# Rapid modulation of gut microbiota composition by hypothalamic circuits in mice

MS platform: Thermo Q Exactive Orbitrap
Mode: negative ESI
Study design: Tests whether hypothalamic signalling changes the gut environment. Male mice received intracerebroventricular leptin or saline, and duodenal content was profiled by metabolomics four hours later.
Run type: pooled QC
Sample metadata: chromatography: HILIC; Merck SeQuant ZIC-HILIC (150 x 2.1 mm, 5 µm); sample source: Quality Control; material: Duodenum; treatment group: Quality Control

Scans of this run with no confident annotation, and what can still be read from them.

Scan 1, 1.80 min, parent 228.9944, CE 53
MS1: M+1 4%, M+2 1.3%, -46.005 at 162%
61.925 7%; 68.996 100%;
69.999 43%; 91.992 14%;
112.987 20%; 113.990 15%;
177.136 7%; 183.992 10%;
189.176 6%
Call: Composition C4H3F6O4-; not identified further. Likely class: Organooxygen compounds. A better scan would help confirm this. Confidence 0.97.
Fragment ions: 68.996: CF3- (C3H3F3O4 lost)

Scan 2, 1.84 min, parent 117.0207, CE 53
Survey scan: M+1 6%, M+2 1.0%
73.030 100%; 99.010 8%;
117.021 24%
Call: Likely inorganic or metal-containing ion. A better scan would help confirm this. Confidence 0.78.

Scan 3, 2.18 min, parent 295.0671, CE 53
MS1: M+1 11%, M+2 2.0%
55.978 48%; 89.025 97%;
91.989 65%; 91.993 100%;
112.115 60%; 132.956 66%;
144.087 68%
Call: Ion formula probably C10H15O10-. A better scan would help confirm this. Much of the strong signal is not assigned to this ion.

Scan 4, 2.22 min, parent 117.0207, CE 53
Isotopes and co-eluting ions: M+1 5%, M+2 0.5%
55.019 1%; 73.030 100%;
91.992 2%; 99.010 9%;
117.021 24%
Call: Ion formula probably C5HN4-. This ion alone may not settle the call.

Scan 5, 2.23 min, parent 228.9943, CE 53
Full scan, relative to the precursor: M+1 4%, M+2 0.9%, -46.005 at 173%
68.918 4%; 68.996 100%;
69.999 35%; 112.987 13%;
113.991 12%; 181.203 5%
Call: Composition C4H3F6O4-; not identified further. Likely class: Organooxygen compounds. A better scan would help confirm this. Confidence 0.97.
Fragment ions: 68.996: CF3- (C3H3F3O4 lost)

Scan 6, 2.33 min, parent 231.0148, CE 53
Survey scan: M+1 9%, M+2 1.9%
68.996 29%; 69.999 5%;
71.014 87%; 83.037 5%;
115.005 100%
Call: Ion formula probably C8H7O8-.

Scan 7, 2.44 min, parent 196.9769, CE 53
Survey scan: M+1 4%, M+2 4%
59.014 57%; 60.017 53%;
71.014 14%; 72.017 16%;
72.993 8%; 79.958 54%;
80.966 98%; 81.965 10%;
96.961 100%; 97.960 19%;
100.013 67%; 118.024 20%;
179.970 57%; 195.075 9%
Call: Fragments with one fitting formula: 72.993 C2HO3-, 71.014 C3H3O2-, 59.014 C2H3O2-.

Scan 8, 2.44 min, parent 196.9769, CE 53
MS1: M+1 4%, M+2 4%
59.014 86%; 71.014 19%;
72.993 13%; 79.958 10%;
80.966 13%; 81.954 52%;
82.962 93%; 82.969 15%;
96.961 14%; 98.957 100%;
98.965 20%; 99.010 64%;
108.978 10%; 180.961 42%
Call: Fragments with one fitting formula: 72.993 C2HO3-, 71.014 C3H3O2-, 59.014 C2H3O2-.

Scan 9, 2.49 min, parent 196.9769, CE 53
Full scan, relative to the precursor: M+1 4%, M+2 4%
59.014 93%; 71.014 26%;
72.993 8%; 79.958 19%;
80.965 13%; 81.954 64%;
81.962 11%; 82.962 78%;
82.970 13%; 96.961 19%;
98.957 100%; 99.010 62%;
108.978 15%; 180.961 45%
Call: Fragments with one fitting formula: 72.993 C2HO3-, 71.014 C3H3O2-, 59.014 C2H3O2-.

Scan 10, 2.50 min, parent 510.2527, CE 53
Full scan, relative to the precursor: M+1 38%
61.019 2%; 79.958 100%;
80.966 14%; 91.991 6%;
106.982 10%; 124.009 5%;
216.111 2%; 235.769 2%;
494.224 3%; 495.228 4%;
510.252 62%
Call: Ion formula probably C26H40NO7S-. Likely class: Steroids and steroid derivatives. Confidence 0.68.
Fragment ions: 510.252: precursor | 80.966: HO3S-

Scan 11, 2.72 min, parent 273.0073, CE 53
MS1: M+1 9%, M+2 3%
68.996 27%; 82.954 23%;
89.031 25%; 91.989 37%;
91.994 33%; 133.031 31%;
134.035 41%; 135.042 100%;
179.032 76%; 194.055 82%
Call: C10H9O7S-; most likely C10H10O7S as [M-H]-. No structure assigned. Much of the strong signal is not assigned to this ion.

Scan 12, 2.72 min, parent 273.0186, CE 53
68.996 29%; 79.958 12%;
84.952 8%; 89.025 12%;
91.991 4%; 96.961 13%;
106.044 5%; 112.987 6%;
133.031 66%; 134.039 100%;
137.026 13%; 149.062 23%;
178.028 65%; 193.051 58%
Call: Losses from the precursor: HPO3 to 193.051. Fragments with one fitting formula: 89.025 C3H5O3-. The spectrum may be mixed.

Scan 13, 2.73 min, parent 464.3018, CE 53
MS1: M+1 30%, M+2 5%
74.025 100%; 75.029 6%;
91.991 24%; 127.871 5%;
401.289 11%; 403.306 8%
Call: Likely glycocholic acid, CC(CCC(=O)NCC(=O)O)C1CCC2C3C(O)CC4CC(O)CCC4(C)C3CC(O)C12C or a close isomer (C26H43NO6, [M-H]-). Likely class: Steroids and steroid derivatives. Confidence 0.77.
Candidates for C26H43NO6 [M-H]-, with the chance of each: glycohyocholic acid, CC(CCC(=O)NCC(=O)O)C1CCC2C3C(O)C(O)C4CC(O)CCC4(C)C3CCC12C (0.08) | glycocholic acid, CC(CCC(=O)NCC(=O)O)C1CCC2C3C(O)CC4CC(O)CCC4(C)C3CC(O)C12C (0.05) | CC(CCC(=O)NCC(=O)O)C1CCC2C3CC(O)C4CC(O)CCC4(C)C3CC(O)C12C (0.04) | CC(CCC(=O)NCC(=O)O)C1CCC2C3(O)CCC4CC(O)CCC4(C)C3CC(O)C12C (0.03) | none of these (0.80)
Fragment ions: 74.025: C2H4NO2-

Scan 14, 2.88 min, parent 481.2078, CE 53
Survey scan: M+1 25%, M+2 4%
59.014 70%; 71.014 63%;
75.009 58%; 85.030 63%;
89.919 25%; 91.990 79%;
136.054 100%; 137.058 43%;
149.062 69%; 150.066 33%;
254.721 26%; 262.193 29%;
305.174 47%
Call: Ion formula probably C24H33O10-. A better scan would help confirm this.

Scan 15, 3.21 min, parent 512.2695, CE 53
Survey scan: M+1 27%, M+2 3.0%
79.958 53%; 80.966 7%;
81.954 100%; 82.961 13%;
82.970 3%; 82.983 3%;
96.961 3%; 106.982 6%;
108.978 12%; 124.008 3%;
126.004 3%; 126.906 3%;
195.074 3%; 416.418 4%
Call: C26H42NO7S-; most likely C26H43NO7S as [M-H]-. No structure assigned. Much of the strong signal is not assigned to this ion.

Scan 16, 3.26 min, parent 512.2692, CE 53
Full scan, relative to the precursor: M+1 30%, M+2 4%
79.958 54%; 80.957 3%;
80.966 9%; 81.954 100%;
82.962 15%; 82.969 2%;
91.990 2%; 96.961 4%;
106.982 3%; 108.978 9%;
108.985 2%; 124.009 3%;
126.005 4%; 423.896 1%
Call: C26H42NO7S-; most likely C26H43NO7S as [M-H]-. No structure assigned. Much of the strong signal is not assigned to this ion.

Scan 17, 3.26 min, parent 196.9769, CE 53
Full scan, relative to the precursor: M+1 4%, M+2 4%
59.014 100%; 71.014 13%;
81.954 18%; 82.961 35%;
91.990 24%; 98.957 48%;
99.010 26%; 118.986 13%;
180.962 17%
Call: Fragments with one fitting formula: 71.014 C3H3O2-, 59.014 C2H3O2-.

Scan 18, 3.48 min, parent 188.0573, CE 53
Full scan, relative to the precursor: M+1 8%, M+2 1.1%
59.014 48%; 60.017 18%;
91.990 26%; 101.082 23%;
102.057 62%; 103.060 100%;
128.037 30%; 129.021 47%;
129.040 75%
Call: Losses from the precursor: C2H4O2 to 128.037, C3H2O3 to 102.057, C5H7NO3 to 59.014. Fragments with one fitting formula: 59.014 C2H3O2-.

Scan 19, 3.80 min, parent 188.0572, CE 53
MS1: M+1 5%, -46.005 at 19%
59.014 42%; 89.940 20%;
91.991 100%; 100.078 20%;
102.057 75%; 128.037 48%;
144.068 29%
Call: Losses from the precursor: CO2 to 144.068, C2H4O2 to 128.037, C3H2O3 to 102.057, C5H7NO3 to 59.014. Fragments with one fitting formula: 59.014 C2H3O2-.

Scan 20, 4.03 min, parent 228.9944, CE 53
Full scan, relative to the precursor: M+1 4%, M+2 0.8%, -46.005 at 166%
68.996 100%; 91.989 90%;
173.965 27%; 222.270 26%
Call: Composition C4H3F6O4-; not identified further. A better scan would help confirm this. Much of the strong signal is not assigned to this ion.

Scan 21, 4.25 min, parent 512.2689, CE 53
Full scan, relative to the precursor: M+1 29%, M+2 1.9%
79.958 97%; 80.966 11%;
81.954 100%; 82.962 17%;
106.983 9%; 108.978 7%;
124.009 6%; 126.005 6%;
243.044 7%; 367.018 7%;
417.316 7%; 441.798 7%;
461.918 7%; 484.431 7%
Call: C26H42NO7S-; most likely C26H43NO7S as [M-H]-. No structure assigned. Much of the strong signal is not assigned to this ion.

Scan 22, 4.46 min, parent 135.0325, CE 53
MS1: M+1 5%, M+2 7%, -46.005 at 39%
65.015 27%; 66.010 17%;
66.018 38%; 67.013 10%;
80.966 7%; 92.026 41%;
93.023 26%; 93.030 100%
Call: Ion formula probably C5H3N4O-. Much of the strong signal is not assigned to this ion.

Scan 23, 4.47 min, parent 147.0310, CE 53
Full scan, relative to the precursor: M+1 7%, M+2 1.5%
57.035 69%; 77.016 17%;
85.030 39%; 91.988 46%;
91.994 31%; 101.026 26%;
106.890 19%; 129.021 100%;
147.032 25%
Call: Losses from the precursor: H2O to 129.021, CH2O2 to 101.026. Fragments with one fitting formula: 57.035 C3H5O-.

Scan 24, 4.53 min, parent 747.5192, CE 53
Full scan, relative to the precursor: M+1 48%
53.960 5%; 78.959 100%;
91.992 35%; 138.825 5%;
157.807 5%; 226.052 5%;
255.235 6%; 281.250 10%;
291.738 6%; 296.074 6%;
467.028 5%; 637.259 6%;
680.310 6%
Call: Probably PA 36:1, C39H75O8P, as [M+HCOO]-. A better scan would help confirm this. Confidence 0.75.
Fragment ions: 78.959: O3P-

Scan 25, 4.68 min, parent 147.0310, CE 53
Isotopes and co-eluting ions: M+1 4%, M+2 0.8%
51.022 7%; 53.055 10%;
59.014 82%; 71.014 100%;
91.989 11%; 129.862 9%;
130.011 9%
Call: Ion formula probably C5H7O5-. Confidence 0.81.
Fragment ions: 71.014: C3H3O2- (C2H4O3 lost) | 59.014: C2H3O2- (C3H4O3 lost)

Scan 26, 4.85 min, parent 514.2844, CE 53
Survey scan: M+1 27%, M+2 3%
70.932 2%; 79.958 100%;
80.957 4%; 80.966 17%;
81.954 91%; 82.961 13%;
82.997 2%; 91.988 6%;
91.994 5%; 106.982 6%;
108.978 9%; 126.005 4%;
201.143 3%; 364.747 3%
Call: Likely Taurocholic acid, CC(CCC(=O)NCCS(=O)(=O)O)C1CCC2C3C(O)CC4CC(O)CCC4(C)C3CC(O)C12C or a close isomer (C26H45NO7S, [M-H]-). Likely class: Steroids and steroid derivatives. Confidence 0.75.
Candidates for C26H45NO7S [M-H]-, with the chance of each: taurohyocholic acid, CC(CCC(=O)NCCS(=O)(=O)O)C1CCC2C3C(O)C(O)C4CC(O)CCC4(C)C3CCC12C (0.07) | Taurocholic acid, CC(CCC(=O)NCCS(=O)(=O)O)C1CCC2C3C(O)CC4CC(O)CCC4(C)C3CC(O)C12C (0.06) | CC(CCC(=O)NCCS(=O)(=O)O)C1CCC2C3(O)CCC4CC(O)CCC4(C)C3CC(O)C12C (0.04) | none of these (0.83)
Fragment ions: 126.005: CH4NO6- | 108.978: CHO6- | 80.966: HO3S-

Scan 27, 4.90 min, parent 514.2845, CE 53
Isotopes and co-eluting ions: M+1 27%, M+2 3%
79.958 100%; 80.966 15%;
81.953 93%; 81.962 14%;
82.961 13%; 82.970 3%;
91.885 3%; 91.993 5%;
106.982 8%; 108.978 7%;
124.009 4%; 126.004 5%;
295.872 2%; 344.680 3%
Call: Likely Taurocholic acid, CC(CCC(=O)NCCS(=O)(=O)O)C1CCC2C3C(O)CC4CC(O)CCC4(C)C3CC(O)C12C or a close isomer (C26H45NO7S, [M-H]-). Much of the strong signal is not assigned to this ion.

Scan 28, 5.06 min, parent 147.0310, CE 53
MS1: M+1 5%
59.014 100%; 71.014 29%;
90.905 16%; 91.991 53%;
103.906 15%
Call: Fragments with one fitting formula: 71.014 C3H3O2-, 59.014 C2H3O2-.

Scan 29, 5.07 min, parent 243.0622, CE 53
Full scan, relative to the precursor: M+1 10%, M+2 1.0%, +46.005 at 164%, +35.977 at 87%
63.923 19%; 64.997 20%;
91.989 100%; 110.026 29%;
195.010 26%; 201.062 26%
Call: Ion formula probably C9H11N2O6-. Much of the strong signal is not assigned to this ion.
